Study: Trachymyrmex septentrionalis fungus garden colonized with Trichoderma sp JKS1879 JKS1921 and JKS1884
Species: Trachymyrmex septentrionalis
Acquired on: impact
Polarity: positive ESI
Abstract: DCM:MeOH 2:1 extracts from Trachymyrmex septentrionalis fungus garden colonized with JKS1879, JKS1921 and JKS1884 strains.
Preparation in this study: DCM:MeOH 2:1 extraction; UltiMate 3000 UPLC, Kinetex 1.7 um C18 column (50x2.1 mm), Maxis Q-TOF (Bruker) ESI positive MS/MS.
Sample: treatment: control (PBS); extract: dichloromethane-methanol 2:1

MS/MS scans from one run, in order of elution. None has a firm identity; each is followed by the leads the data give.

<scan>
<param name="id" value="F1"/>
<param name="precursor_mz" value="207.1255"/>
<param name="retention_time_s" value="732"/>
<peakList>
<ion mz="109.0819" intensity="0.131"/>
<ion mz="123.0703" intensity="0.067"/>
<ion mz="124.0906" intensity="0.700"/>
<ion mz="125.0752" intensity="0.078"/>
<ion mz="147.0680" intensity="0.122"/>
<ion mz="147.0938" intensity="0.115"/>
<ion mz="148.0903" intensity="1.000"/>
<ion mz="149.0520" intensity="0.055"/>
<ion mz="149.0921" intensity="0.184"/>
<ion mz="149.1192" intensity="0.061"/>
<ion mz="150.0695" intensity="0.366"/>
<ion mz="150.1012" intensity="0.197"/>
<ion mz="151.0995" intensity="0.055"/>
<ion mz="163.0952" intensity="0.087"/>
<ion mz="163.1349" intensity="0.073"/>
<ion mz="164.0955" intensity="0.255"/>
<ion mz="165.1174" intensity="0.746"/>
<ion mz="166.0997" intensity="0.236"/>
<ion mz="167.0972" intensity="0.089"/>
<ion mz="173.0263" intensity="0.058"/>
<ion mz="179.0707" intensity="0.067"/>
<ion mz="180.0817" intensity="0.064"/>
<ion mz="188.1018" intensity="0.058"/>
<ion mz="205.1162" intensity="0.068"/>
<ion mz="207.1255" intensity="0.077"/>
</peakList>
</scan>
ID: Ion formula probably C10H15N4O+. This scan alone may not settle the call. Much of the strong signal is not assigned to this ion.

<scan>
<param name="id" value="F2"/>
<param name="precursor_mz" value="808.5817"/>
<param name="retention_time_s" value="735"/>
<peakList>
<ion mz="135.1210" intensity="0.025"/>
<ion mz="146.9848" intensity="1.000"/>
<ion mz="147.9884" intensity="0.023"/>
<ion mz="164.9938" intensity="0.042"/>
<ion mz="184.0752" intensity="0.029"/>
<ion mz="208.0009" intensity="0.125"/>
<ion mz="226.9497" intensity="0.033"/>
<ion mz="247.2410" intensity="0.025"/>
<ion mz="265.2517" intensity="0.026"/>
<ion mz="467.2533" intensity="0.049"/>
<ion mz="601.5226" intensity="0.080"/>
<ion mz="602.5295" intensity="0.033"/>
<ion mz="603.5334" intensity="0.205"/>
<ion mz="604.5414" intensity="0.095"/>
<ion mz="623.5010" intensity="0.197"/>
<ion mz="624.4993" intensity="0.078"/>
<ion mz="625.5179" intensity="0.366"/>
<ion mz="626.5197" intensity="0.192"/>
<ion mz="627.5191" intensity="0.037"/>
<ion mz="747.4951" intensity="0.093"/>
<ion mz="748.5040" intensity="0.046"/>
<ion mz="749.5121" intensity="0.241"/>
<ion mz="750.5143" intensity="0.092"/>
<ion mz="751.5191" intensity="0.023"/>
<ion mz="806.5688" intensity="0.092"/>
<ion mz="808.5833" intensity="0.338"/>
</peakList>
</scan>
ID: Composition C44H84NNaO8P+; not identified further. Class: Glycerophospholipids. Confidence 0.95.
Peaks: 146.9848 C4H4O4P+; 164.9938 C2H7NaO5P+; 467.2533 C23H41NaO6P+; 749.5121 C41H75NaO8P+ (C3H9N lost); 808.5833 C44H84NNaO8P+ precursor

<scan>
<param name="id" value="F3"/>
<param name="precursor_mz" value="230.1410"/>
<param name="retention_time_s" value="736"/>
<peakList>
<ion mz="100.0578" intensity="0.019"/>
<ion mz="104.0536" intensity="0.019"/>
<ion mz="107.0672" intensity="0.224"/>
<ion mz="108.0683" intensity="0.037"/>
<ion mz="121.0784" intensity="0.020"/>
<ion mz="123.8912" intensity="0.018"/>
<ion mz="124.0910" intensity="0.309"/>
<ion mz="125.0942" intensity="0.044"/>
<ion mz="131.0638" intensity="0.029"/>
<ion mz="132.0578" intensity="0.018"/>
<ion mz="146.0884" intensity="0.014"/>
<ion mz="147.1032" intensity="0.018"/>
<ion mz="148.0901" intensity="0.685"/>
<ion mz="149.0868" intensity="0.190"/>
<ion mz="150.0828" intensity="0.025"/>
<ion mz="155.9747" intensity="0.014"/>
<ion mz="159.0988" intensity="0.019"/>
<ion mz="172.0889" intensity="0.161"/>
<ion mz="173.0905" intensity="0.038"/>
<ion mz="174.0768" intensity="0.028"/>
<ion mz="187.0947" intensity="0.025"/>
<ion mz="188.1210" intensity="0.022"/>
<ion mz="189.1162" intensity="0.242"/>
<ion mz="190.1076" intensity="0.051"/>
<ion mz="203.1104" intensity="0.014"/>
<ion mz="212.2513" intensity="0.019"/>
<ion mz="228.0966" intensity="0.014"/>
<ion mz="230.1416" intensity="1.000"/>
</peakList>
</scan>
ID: Ion formula probably C12H16N5+. This spectrum alone may not be enough to confirm it. Much of the strong signal is not assigned to this ion.

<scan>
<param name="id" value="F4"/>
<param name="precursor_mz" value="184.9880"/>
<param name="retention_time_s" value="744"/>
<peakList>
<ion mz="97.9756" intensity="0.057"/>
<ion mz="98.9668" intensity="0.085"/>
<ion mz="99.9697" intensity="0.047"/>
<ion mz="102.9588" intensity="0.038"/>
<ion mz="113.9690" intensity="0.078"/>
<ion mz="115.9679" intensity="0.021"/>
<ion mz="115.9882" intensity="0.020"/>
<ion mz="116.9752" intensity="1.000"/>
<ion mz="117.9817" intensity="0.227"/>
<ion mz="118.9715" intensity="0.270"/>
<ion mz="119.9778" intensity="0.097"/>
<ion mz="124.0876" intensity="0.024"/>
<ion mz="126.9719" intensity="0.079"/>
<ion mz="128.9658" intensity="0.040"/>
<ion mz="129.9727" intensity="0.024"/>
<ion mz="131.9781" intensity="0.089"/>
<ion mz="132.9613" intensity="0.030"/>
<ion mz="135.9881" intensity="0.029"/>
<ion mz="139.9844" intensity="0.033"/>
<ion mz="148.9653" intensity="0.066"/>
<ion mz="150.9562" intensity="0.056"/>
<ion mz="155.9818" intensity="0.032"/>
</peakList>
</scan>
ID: Likely inorganic or metal-containing ion. Confidence 0.80.

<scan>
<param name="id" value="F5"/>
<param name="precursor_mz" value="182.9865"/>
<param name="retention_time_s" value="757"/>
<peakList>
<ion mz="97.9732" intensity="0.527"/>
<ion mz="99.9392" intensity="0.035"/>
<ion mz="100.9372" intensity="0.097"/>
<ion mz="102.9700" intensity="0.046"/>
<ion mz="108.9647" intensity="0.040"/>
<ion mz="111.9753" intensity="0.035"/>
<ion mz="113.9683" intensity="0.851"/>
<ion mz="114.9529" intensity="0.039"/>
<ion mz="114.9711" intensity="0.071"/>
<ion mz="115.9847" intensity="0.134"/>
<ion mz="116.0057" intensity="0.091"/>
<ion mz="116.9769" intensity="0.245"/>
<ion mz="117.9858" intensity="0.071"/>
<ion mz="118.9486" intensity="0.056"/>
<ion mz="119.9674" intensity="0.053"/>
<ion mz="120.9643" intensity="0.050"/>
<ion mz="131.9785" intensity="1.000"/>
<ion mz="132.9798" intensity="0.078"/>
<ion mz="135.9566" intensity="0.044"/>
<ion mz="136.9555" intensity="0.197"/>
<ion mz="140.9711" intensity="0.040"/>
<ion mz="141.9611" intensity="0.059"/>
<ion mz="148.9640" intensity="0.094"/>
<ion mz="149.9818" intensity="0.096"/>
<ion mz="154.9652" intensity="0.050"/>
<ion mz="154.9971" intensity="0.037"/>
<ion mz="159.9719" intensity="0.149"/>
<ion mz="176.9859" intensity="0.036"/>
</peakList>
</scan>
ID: Likely inorganic or metal-containing ion. Confidence 0.80.

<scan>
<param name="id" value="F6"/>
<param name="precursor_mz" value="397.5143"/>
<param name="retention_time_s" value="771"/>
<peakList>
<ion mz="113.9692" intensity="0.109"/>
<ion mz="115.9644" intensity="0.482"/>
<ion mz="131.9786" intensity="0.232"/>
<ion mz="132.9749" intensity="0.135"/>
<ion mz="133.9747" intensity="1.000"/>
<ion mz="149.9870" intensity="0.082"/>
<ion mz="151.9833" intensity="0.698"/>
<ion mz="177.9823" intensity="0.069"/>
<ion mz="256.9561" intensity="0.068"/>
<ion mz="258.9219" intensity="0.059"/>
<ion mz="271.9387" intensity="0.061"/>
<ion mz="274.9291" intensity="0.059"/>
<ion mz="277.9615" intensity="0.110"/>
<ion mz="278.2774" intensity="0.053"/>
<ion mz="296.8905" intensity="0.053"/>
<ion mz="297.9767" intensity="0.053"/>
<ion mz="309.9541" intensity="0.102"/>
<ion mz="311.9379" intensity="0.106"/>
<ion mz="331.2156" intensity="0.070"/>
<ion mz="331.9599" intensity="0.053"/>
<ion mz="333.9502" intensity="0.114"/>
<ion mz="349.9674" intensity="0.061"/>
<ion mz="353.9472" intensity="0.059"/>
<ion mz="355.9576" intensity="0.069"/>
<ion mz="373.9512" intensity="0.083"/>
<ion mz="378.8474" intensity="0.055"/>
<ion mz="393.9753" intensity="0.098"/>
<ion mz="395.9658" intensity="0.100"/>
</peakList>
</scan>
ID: Likely inorganic or metal-containing ion. Confidence 0.80.

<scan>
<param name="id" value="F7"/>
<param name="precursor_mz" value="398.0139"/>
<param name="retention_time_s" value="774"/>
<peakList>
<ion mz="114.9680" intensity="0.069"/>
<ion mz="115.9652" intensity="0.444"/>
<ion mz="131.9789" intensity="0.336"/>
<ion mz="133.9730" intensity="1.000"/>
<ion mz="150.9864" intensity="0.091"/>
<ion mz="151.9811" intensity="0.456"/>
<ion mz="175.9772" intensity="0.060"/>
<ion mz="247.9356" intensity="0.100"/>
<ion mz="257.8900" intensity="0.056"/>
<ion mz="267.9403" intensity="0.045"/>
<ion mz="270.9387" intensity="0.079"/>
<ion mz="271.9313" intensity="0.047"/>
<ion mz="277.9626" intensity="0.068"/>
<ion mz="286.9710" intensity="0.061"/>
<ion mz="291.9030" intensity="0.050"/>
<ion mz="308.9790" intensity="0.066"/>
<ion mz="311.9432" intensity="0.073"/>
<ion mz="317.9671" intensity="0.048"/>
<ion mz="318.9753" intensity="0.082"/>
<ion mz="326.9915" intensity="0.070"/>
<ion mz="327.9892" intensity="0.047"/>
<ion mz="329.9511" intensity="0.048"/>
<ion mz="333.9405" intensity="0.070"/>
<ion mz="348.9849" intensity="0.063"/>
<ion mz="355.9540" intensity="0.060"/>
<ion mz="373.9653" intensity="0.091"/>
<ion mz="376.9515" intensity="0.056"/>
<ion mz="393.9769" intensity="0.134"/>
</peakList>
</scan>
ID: Likely inorganic or metal-containing ion. Confidence 0.80.
